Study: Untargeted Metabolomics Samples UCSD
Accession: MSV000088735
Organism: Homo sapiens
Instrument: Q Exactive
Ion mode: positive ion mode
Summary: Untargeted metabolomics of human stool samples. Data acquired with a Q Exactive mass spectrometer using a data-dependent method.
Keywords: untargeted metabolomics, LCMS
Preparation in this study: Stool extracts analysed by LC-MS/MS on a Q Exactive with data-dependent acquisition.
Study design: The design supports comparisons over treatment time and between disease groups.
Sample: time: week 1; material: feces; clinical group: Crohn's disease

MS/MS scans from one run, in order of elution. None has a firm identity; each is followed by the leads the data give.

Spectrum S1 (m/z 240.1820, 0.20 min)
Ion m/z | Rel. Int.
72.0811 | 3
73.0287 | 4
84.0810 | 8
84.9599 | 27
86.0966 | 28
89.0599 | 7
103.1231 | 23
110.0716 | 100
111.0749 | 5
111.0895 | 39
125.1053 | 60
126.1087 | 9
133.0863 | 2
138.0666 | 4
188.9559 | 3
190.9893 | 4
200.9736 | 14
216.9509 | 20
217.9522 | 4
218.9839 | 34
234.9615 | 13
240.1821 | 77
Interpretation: Small ions: 110.0716 C5H8N3+, 103.1231 C5H15N2+. Often a marker: 110.0716 (histidine immonium); isomers are possible.

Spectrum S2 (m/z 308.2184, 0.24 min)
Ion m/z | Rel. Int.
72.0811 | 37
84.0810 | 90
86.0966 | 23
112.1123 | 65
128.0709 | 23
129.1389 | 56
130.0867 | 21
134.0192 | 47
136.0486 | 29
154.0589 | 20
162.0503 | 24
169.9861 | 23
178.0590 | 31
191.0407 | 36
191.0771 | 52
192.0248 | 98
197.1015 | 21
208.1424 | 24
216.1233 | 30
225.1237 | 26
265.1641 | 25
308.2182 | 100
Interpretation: Ion formula probably C13H30N3O5+. This spectrum alone may not be enough to confirm it.
Possible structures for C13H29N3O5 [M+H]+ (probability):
- 0.08 NCCCNCCCCNCC(=O)C(O)C(O)C(O)CO (in silico)
- 0.03 NCCCNCCCCNCC1(O)OCC(O)C(O)C1O (in silico)
- 0.89 not listed

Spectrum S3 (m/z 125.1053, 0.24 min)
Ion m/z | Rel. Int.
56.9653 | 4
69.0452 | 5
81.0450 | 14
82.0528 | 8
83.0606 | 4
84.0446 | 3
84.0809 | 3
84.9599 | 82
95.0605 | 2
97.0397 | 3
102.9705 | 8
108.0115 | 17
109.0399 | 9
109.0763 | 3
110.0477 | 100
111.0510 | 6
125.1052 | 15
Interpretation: Ion formula probably C5H14N2Na+. Another ion of the same compound would help confirm this. Some main peaks are unassigned, so the spectrum may be mixed.

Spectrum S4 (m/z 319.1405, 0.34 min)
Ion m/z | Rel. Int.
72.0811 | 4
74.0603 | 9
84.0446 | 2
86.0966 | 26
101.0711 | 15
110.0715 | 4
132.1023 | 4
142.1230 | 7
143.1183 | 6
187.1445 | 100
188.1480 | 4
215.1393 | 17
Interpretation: Ion formula probably C15H19N4O4+. This spectrum alone may not be enough to confirm it.

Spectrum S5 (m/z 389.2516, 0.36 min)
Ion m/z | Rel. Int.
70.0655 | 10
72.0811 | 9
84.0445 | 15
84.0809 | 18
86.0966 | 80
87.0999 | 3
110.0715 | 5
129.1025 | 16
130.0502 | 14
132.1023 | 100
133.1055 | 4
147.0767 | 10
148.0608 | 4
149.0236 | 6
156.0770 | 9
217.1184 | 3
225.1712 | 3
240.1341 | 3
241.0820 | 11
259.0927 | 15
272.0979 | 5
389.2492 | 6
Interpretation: Small ions: 132.1023 C6H14NO2+, 129.1025 C6H13N2O+, 86.0966 C5H12N+, 84.0809 C5H10N+, 84.0445 C4H6NO+. Often a marker: 86.0966 (leucine or isoleucine immonium), 84.0809 (lysine or pipecolate immonium); isomers are possible.

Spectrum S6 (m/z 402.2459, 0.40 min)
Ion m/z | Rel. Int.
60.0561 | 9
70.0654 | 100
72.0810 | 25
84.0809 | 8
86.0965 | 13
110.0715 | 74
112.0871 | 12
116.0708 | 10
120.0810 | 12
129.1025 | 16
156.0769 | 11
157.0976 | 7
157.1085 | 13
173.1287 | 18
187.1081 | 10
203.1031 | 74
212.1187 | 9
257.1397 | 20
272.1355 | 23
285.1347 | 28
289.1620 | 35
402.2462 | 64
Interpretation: Ion formula probably C16H32N7O5+.
Possible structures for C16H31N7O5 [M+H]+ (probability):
- 0.14 Ile-Asn-Arg, CCC(C)C(N)C(=O)NC(CC(N)=O)C(=O)NC(CCCN=C(N)N)C(=O)O
- 0.06 Leu-Arg-Asn, CC(C)CC(N)C(=O)NC(CCCN=C(N)N)C(=O)NC(CC(N)=O)C(=O)O
- 0.05 Arg-Leu-Asn, CC(C)CC(NC(=O)C(N)CCCN=C(N)N)C(=O)NC(CC(N)=O)C(=O)O
- 0.05 Arg-Asn-Leu, CC(C)CC(NC(=O)C(CC(N)=O)NC(=O)C(N)CCCN=C(N)N)C(=O)O
- 0.04 Ile-Arg-Asn, CCC(C)C(N)C(=O)NC(CCCN=C(N)N)C(=O)NC(CC(N)=O)C(=O)O
- 0.66 not listed

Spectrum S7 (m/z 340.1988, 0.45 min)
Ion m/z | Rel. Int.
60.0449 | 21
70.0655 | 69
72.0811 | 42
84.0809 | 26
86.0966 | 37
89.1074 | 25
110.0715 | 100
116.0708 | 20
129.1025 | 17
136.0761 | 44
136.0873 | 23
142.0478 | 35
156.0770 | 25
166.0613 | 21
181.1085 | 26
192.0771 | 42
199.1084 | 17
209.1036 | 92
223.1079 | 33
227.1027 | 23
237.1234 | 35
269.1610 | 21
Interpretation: Ion C15H26N5O4+, likely [M+H]+ of C15H25N5O4; structure open.
Possible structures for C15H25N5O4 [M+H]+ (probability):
- 0.09 CCC(C)C(NC(=O)C(Cc1cnc[nH]1)NC(=O)C(C)N)C(=O)O
- 0.04 CC(C)CC(NC(=O)C(Cc1cnc[nH]1)NC(=O)C(C)N)C(=O)O
- 0.87 not listed

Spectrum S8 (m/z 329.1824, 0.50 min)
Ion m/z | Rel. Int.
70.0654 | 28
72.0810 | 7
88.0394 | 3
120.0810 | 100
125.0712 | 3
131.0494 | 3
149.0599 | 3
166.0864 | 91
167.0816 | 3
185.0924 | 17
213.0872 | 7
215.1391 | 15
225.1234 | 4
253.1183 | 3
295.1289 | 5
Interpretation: Tentatively Asn-Pro-Val, CC(C)C(NC(=O)C1CCCN1C(=O)C(N)CC(N)=O)C(=O)O or a related isomer (C14H24N4O5, [M+H]+).
Possible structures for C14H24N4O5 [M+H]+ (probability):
- 0.59 Asn-Pro-Val, CC(C)C(NC(=O)C1CCCN1C(=O)C(N)CC(N)=O)C(=O)O
- 0.41 not listed

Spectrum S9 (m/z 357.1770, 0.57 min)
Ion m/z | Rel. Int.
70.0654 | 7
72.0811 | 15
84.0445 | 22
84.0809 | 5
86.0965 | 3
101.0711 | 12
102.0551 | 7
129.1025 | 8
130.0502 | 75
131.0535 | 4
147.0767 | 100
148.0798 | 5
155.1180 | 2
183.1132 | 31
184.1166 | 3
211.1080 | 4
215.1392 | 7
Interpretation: Ion C15H25N4O6+, likely [M+H]+ of C15H24N4O6; structure open.
Possible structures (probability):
- 0.15 CC(C)C(NC(=O)C1CCC(=O)N1)C(=O)NC(CCC(N)=O)C(=O)O as [M+H]+ (in silico)
- 0.08 Glu-Val-Gln, CC(C)C(NC(=O)C(N)CCC(=O)O)C(=O)NC(CCC(N)=O)C(=O)O as [M+H-H2O]+
- 0.77 not listed

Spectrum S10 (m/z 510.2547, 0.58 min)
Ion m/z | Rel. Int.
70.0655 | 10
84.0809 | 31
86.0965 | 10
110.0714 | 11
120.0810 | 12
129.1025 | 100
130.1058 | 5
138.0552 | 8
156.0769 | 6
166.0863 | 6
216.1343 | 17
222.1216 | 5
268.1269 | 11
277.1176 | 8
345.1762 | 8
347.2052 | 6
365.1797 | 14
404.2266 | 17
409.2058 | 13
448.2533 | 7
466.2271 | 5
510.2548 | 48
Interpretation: Ion C21H37N5NaO8+, likely [M+Na]+ of C21H37N5O8; structure open. Another ion of the same compound would help confirm this.

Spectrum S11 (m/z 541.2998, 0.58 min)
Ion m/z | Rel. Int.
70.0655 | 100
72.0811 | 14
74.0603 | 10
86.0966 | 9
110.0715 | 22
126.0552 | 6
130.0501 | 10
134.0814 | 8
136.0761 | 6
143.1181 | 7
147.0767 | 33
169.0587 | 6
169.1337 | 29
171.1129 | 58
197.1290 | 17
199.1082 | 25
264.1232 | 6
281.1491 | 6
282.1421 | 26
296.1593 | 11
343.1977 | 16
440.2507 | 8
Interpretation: Small ions: 171.1129 C8H15N2O2+, 169.1337 C9H17N2O+, 147.0767 C5H11N2O3+, 110.0715 C5H8N3+, 70.0655 C4H8N+. Often a marker: 110.0715 (histidine immonium), 70.0655 (proline immonium); isomers are possible.

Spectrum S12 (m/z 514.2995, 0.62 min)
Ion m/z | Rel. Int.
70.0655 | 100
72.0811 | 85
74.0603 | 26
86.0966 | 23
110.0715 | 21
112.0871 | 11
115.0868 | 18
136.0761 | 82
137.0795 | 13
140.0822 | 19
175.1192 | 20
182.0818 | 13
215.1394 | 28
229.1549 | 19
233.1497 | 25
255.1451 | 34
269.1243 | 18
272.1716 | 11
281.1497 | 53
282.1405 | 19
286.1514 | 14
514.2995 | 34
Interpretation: Small ions: 136.0761 C8H10NO+, 86.0966 C5H12N+, 74.0603 C3H8NO+, 72.0811 C4H10N+, 70.0655 C4H8N+. Often a marker: 136.0761 (tyrosine immonium), 86.0966 (leucine or isoleucine immonium), 70.0655 (proline immonium); isomers are possible.

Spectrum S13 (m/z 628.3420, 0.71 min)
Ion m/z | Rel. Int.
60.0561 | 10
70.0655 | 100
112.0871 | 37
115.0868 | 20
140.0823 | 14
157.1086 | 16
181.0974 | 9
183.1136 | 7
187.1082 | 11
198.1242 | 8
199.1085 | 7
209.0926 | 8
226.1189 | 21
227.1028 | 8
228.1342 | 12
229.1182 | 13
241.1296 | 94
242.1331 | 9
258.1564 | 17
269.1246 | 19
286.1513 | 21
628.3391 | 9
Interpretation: Candidate ion formulas, none certain: C26H46N9O9+ (score 0.17, explains 100%). Small ions: 157.1086 C6H13N4O+, 140.0823 C6H10N3O+, 115.0868 C5H11N2O+, 112.0871 C5H10N3+, 70.0655 C4H8N+. Often a marker: 70.0655 (proline immonium); isomers are possible.

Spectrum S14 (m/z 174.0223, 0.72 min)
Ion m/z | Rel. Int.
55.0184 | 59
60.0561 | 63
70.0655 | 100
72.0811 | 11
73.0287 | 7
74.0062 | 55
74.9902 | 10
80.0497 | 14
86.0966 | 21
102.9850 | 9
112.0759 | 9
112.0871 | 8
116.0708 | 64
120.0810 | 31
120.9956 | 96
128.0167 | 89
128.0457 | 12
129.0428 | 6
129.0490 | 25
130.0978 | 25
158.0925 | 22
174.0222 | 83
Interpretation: Ion C6H8NO3S+, likely [M+H]+ of C6H7NO3S; structure open.

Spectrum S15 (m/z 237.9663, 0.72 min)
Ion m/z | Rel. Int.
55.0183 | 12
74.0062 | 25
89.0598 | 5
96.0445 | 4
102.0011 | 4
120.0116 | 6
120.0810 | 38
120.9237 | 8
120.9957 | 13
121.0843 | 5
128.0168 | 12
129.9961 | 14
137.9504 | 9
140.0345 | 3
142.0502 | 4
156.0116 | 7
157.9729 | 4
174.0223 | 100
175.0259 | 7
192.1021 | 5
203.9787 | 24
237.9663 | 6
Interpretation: Ion formula probably C6H8NO3S3+. Another ion of the same compound would help confirm this.
